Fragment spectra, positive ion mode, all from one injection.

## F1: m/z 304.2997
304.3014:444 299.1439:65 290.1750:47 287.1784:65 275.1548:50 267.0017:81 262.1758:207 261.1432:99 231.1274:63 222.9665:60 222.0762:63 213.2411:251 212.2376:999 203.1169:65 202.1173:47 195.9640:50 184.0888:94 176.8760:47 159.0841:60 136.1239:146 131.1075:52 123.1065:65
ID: Tentatively Benzododecinium, CCCCCCCCCCCC[N+](C)(C)Cc1ccccc1 or a related isomer (C21H38N, [M]+). Class: Benzene and substituted derivatives. This scan alone may not settle the call. (p = 0.52). Retention 541 s. CE 15.
Chance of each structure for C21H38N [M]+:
52% Benzododecinium, CCCCCCCCCCCC[N+](C)(C)Cc1ccccc1
48% other
Peak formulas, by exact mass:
212.2376 C14H30N+ (loss of C7H8)
304.3014 C21H38N+ precursor

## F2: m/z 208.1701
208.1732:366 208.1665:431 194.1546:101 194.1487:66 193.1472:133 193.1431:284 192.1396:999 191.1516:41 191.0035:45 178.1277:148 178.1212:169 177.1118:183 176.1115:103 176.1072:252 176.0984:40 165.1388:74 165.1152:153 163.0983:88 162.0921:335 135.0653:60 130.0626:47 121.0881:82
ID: Small ions: 165.1388 C10H17N2+. No formula scored well. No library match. Retention 549 s. CE 15.

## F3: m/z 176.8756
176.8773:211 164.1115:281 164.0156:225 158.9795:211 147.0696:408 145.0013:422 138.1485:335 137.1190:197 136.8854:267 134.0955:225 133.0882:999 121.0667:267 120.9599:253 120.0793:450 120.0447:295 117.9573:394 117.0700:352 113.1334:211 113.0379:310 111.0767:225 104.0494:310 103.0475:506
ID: No formula scored well. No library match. Retention 551 s. CE 15.

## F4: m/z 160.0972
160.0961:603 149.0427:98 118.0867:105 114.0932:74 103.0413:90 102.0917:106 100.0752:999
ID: Mass differences fit C2H2O to 118.0867. Small ions: 118.0867 C5H12NO2+, 102.0917 C5H12NO+. No formula scored well. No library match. Retention 552 s. CE 15.

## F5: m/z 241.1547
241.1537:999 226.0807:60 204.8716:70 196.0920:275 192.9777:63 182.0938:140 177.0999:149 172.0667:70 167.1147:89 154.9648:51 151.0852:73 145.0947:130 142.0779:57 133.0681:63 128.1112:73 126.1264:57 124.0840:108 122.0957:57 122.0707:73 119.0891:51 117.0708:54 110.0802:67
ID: Tentative composition C12H21N2O3+. This scan alone may not settle the call. Retention 566 s. CE 15.

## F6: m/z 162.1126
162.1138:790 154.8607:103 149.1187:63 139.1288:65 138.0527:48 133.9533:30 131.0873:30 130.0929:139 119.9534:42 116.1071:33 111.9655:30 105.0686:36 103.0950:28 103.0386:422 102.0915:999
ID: Mass differences fit C2H4O2 to 102.0915. Small ions: 102.0915 C5H12NO+. No formula scored well. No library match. Retention 568 s. CE 15.

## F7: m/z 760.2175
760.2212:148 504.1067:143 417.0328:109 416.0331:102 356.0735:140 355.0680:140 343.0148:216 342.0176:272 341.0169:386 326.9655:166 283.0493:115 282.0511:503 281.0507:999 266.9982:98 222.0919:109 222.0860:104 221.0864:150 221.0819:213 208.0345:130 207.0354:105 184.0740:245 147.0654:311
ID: Small ions: 147.0654 C6H11O4+. No formula scored well. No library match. Retention 569 s. CE 15.

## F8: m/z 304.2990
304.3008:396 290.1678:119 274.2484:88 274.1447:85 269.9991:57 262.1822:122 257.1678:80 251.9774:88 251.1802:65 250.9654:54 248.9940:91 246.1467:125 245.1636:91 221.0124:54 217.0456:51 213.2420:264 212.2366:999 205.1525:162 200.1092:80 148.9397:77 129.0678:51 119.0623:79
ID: Tentatively Benzododecinium, CCCCCCCCCCCC[N+](C)(C)Cc1ccccc1 or a related isomer (C21H38N, [M]+). Class: Benzene and substituted derivatives. (p = 0.56). Retention 572 s. CE 15.
Chance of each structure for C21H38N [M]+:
56% Benzododecinium, CCCCCCCCCCCC[N+](C)(C)Cc1ccccc1
44% other
Peak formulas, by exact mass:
212.2366 C14H30N+ (loss of C7H8)
304.3008 C21H38N+ precursor

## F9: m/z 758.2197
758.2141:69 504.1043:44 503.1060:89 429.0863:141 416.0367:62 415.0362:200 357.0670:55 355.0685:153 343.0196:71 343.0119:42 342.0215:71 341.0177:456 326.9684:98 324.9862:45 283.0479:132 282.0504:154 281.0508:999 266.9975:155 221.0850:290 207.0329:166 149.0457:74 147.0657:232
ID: Small ions: 149.0457 C6H5N4O+, 147.0657 C6H11O4+. No formula scored well. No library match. Retention 576 s. CE 15.

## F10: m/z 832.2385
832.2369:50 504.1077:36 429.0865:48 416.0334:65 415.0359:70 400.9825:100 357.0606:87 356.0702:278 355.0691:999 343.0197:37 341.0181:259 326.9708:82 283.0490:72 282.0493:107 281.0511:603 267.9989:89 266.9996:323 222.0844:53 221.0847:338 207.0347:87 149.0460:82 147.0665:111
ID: Small ions: 149.0460 C6H5N4O+, 147.0665 C7H7N4+. No formula scored well. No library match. Retention 577 s. CE 15.

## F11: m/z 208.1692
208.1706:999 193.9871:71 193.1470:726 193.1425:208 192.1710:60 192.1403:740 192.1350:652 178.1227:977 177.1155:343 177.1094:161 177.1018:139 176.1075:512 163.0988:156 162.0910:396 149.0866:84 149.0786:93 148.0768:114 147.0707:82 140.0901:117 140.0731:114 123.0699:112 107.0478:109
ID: Tentative composition C13H22NO+. This scan alone may not settle the call. Retention 580 s. CE 15.

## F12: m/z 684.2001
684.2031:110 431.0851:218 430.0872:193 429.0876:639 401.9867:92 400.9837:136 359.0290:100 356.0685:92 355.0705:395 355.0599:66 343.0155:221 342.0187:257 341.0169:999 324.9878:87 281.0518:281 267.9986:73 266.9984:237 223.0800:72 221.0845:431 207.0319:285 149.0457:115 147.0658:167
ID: Small ions: 149.0457 C6H5N4O+, 147.0658 C6H11O4+. No formula scored well. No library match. Retention 594 s. CE 15.

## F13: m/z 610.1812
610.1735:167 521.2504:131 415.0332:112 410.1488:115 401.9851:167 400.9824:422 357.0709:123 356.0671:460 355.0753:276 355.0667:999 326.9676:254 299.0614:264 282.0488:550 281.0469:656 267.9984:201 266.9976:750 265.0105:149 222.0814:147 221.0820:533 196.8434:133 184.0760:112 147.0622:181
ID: Likely siloxane background ion. This scan alone may not settle the call. (p = 0.93). Retention 598 s. CE 15.

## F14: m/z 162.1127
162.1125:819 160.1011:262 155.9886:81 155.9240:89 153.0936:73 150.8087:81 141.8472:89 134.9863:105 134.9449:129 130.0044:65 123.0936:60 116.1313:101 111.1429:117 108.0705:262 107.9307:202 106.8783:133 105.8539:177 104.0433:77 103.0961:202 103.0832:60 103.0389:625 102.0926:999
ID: Mass differences fit C3H9N to 103.0389, C2H4O2 to 102.0926. Small ions: 103.0389 C4H7O3+. No formula scored well. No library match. Retention 599 s. CE 15.

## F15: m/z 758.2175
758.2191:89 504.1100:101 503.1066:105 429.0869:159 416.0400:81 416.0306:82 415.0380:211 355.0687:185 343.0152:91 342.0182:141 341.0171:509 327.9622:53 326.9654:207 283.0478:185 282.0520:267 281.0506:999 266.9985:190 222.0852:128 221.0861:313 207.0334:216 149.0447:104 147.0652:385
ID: Small ions: 149.0447 C5H9O5+, 147.0652 C6H11O4+. No formula scored well. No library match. Retention 610 s. CE 15.

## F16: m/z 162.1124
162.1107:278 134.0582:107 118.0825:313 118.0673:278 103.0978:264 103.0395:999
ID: [M]+ of C7H16NO3; best candidate, uncertain: Carnitine, C[N+](C)(C)CC(O)CC(=O)O. Class: Organonitrogen compounds. This scan alone may not settle the call. (p = 0.57). Retention 617 s. CE 15.
Chance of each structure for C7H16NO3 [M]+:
57% Carnitine, C[N+](C)(C)CC(O)CC(=O)O
43% other
Peak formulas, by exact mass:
103.0395 C4H7O3+ (loss of C3H9N)

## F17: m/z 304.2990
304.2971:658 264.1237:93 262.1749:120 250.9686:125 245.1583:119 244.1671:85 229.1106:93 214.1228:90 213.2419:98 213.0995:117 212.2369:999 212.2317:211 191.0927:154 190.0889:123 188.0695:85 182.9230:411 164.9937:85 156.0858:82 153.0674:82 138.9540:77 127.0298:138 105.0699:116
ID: Small ions: 105.0699 C8H9+. No formula scored well. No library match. Retention 618 s. CE 15.

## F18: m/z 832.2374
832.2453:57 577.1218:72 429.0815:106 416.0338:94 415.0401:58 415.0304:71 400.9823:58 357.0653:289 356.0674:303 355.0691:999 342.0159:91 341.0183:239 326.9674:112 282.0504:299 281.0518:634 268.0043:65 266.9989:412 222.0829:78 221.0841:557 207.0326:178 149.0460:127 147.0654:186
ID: Small ions: 149.0460 C6H5N4O+, 147.0654 C6H11O4+. No formula scored well. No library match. Retention 625 s. CE 15.

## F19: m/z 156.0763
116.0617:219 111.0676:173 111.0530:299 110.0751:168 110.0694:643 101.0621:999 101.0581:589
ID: Composition C6H10N3O2+; not identified further. This scan alone may not settle the call. Retention 626 s. CE 15.

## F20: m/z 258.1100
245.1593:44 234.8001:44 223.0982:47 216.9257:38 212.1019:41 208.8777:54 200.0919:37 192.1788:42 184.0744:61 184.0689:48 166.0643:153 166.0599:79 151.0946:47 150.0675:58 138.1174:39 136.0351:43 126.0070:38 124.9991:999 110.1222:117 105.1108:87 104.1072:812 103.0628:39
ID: Composition C8H21NO6P+; not identified further. This scan alone may not settle the call. (p = 0.96). Retention 652 s. CE 15.
Peak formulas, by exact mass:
104.1072 C5H14NO+
124.9991 C2H6O4P+
184.0744 C5H15NO4P+ (loss of C3H6O2)

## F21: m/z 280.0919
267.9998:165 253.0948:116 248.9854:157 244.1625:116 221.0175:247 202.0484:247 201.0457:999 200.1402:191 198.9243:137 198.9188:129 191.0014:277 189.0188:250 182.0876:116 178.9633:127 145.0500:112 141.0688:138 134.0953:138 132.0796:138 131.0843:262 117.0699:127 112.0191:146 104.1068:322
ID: Composition C8H20NNaO6P+; not identified further. This scan alone may not settle the call. Much of the strong signal is not assigned to this ion. Retention 653 s. CE 15.

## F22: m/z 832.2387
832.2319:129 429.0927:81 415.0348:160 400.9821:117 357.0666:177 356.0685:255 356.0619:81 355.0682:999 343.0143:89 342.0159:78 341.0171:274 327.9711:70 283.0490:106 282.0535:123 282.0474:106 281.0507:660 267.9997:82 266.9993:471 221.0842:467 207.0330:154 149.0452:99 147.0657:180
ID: Small ions: 149.0452 C5H9O5+, 147.0657 C6H11O4+. No formula scored well. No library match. Retention 656 s. CE 15.

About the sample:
Mass spectrometer: Waters SYNAPT G2-S
